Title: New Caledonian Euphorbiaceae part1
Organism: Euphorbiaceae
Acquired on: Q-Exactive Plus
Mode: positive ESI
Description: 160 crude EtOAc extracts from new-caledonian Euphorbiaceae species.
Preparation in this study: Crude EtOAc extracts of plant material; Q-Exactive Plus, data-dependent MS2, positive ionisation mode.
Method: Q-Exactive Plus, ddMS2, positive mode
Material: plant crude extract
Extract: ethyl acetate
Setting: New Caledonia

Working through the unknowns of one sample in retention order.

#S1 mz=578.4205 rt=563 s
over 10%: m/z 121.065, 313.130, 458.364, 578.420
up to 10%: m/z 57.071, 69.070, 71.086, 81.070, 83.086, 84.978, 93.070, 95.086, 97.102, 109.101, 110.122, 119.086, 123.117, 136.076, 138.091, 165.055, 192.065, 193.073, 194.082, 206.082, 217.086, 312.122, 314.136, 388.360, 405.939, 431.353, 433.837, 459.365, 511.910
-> Low-mass fragments fit 136.076 C8H10NO+, 121.065 C8H9O+, 109.101 C8H13+, 95.086 C7H11+, 83.086 C6H11+, 81.070 C6H9+, 69.070 C5H9+, 57.071 C4H9+. Formula: undetermined. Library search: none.

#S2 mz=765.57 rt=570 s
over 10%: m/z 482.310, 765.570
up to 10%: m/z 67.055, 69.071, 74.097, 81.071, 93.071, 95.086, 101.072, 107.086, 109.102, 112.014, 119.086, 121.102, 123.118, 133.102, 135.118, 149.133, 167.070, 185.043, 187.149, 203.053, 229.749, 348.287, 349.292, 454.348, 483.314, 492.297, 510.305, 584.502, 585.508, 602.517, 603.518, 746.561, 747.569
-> Probably HexCer 36:2;O3, C42H79NO9, as [M+Na]+. What was isolated is the M+1 isotope of that ion.

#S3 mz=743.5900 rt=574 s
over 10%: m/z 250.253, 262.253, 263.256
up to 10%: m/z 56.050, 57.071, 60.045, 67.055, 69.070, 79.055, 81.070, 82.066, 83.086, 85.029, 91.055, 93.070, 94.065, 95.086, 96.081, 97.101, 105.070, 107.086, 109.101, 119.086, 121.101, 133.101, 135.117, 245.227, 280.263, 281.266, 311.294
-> Low-mass fragments fit 95.086 C7H11+, 94.065 C6H8N+, 93.070 C7H9+, 81.070 C6H9+, 67.055 C5H7+. Formula: undetermined. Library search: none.

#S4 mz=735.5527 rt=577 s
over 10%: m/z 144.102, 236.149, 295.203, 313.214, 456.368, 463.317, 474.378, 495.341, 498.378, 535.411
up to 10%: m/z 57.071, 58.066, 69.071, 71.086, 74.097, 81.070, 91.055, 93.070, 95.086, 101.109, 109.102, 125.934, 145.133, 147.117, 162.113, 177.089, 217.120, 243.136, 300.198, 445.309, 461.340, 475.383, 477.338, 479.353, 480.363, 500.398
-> Low-mass fragments fit 144.102 C7H14NO2+, 95.086 C7H11+, 81.070 C6H9+, 74.097 C4H12N+. Formula: undetermined. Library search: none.

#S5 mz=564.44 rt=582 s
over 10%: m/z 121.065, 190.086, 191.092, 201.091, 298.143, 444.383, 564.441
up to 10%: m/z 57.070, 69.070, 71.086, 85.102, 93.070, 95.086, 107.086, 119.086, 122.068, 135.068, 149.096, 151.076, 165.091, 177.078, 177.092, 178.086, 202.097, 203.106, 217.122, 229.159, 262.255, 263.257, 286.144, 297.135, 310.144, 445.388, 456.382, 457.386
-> Low-mass fragments fit 121.065 C8H9O+, 69.070 C5H9+, 57.070 C4H9+. Formula: undetermined. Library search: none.

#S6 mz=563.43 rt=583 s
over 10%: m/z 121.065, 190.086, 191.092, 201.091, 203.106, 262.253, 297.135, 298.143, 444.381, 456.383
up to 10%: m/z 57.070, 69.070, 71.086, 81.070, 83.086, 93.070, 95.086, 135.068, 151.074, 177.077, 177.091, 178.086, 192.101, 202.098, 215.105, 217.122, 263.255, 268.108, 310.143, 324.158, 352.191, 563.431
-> Low-mass fragments fit 121.065 C8H9O+, 57.070 C4H9+. Formula: undetermined. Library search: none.

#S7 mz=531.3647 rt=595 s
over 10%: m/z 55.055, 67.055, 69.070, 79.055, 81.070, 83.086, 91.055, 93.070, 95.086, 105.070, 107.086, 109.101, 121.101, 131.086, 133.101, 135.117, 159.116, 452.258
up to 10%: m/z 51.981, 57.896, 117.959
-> Low-mass fragments fit 159.116 C12H15+, 135.117 C10H15+, 133.101 C10H13+, 131.086 C10H11+, 109.101 C8H13+, 107.086 C8H11+, 105.070 C8H9+, 95.086 C7H11+, 93.070 C7H9+, 91.055 C7H7+, 83.086 C6H11+, 81.070 C6H9+, 79.055 C6H7+, 69.070 C5H9+, 67.055 C5H7+, 55.055 C4H7+. Formula: undetermined. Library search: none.

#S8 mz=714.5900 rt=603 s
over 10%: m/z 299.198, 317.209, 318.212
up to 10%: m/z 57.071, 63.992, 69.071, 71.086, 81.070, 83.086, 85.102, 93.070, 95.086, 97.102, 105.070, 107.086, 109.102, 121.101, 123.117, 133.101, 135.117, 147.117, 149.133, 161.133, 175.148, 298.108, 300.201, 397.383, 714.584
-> Low-mass fragments fit 161.133 C12H17+, 147.117 C11H15+, 109.102 C8H13+, 95.086 C7H11+, 81.070 C6H9+. Formula: undetermined. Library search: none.

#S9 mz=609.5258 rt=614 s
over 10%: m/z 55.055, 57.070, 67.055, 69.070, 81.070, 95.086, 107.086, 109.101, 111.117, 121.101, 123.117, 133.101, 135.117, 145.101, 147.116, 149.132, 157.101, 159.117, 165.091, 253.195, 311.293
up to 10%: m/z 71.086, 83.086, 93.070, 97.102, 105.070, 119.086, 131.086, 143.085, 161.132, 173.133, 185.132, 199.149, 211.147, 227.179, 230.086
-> Low-mass fragments fit 161.132 C12H17+, 159.117 C12H15+, 157.101 C12H13+, 149.132 C11H17+, 145.101 C11H13+, 135.117 C10H15+, 133.101 C10H13+, 123.117 C9H15+, 119.086 C9H11+, 111.117 C8H15+, 109.101 C8H13+, 107.086 C8H11+, 95.086 C7H11+, 93.070 C7H9+, 81.070 C6H9+, 69.070 C5H9+, 67.055 C5H7+, 57.070 C4H9+, 55.055 C4H7+. Formula: undetermined. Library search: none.

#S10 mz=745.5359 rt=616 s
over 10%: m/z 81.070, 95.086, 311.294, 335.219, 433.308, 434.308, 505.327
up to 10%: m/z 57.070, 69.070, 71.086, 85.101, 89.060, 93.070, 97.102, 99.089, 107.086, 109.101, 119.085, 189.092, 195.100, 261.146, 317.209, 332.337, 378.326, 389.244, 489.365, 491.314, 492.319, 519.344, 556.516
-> Low-mass fragments fit 109.101 C8H13+, 107.086 C8H11+, 95.086 C7H11+, 81.070 C6H9+, 69.070 C5H9+, 57.070 C4H9+. Formula: undetermined. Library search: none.

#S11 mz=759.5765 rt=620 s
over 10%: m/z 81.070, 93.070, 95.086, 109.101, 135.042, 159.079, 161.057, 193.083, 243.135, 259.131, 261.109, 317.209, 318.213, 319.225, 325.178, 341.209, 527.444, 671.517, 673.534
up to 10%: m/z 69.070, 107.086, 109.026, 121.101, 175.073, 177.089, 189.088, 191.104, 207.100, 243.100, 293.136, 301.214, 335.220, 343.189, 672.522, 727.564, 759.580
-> Low-mass fragments fit 109.101 C8H13+, 107.086 C8H11+, 95.086 C7H11+, 93.070 C7H9+, 81.070 C6H9+, 69.070 C5H9+. Formula: undetermined. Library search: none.

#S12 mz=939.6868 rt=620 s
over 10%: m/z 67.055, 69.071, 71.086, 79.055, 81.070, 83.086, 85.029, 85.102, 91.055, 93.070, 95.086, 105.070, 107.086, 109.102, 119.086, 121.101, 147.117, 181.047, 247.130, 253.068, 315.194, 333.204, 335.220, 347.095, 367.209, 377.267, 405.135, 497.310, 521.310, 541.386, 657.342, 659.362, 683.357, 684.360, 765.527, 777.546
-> Low-mass fragments fit 147.117 C11H15+, 119.086 C9H11+, 109.102 C8H13+, 107.086 C8H11+, 105.070 C8H9+, 95.086 C7H11+, 93.070 C7H9+, 91.055 C7H7+, 85.102 C6H13+, 85.029 C4H5O2+, 83.086 C6H11+, 81.070 C6H9+, 79.055 C6H7+, 71.086 C5H11+, 69.071 C5H9+, 67.055 C5H7+. Commonly read as 91.055 (benzyl or tropylium), though other structures fit. Formula: undetermined. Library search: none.

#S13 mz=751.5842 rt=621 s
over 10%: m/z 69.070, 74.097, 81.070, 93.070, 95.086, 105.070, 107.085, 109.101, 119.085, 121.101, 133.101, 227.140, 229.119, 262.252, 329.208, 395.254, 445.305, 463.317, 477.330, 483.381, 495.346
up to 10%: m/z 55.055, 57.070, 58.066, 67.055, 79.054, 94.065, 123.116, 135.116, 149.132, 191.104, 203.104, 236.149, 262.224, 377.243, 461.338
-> Low-mass fragments fit 133.101 C10H13+, 119.085 C9H11+, 109.101 C8H13+, 107.085 C8H11+, 105.070 C8H9+, 95.086 C7H11+, 93.070 C7H9+, 81.070 C6H9+, 74.097 C4H12N+, 69.070 C5H9+, 58.066 C3H8N+. Formula: undetermined. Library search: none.

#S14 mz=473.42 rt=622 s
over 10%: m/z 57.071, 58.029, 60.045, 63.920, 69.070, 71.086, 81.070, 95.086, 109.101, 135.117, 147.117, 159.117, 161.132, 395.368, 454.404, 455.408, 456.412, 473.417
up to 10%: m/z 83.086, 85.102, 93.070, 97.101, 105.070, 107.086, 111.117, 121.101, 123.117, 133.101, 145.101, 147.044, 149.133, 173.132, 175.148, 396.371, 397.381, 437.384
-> Low-mass fragments fit 173.132 C13H17+, 161.132 C12H17+, 159.117 C12H15+, 149.133 C11H17+, 147.117 C11H15+, 145.101 C11H13+, 135.117 C10H15+, 133.101 C10H13+, 123.117 C9H15+, 111.117 C8H15+, 109.101 C8H13+, 107.086 C8H11+, 105.070 C8H9+, 97.101 C7H13+, 95.086 C7H11+, 93.070 C7H9+, 85.102 C6H13+, 83.086 C6H11+, 81.070 C6H9+, 71.086 C5H11+, 69.070 C5H9+, 60.045 C2H6NO+, 58.029 C2H4NO+, 57.071 C4H9+. Formula: undetermined. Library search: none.

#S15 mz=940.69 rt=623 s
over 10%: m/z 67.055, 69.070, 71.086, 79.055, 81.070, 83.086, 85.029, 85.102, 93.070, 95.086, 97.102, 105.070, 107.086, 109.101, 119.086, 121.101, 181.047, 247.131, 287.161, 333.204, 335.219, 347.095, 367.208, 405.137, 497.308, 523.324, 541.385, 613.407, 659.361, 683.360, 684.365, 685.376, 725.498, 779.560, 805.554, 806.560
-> Low-mass fragments fit 119.086 C9H11+, 109.101 C8H13+, 107.086 C8H11+, 105.070 C8H9+, 97.102 C7H13+, 95.086 C7H11+, 93.070 C7H9+, 85.102 C6H13+, 85.029 C4H5O2+, 83.086 C6H11+, 81.070 C6H9+, 79.055 C6H7+, 71.086 C5H11+, 69.070 C5H9+, 67.055 C5H7+. Formula: undetermined. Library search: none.

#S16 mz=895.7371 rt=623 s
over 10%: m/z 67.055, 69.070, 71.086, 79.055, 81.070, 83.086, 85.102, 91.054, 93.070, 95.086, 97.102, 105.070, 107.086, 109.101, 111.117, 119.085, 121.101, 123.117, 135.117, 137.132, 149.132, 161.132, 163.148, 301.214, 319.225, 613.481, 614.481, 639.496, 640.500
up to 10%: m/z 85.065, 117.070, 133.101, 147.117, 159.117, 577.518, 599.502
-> Low-mass fragments fit 163.148 C12H19+, 161.132 C12H17+, 159.117 C12H15+, 149.132 C11H17+, 147.117 C11H15+, 137.132 C10H17+, 135.117 C10H15+, 133.101 C10H13+, 123.117 C9H15+, 119.085 C9H11+, 117.070 C9H9+, 111.117 C8H15+, 109.101 C8H13+, 107.086 C8H11+, 105.070 C8H9+, 97.102 C7H13+, 95.086 C7H11+, 93.070 C7H9+, 91.054 C7H7+, 85.102 C6H13+, 85.065 C5H9O+, 83.086 C6H11+, 81.070 C6H9+, 79.055 C6H7+, 71.086 C5H11+, 69.070 C5H9+, 67.055 C5H7+. Formula: undetermined. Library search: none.
